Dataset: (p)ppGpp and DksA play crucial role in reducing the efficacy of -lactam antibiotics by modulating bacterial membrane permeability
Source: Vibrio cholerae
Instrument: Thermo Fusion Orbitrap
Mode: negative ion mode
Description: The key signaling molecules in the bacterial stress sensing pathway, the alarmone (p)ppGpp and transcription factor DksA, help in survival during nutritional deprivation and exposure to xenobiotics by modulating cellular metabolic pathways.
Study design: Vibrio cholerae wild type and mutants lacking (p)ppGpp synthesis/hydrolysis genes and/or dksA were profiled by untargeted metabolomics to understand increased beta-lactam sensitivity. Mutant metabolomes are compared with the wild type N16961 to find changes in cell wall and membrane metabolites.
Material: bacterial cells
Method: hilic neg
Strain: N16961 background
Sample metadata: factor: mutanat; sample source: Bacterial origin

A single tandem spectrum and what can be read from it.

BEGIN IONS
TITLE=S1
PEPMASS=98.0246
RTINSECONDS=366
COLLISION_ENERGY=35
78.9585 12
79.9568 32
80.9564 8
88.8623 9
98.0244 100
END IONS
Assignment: The ion is C4H4NO2-. May be an in-source fragment.
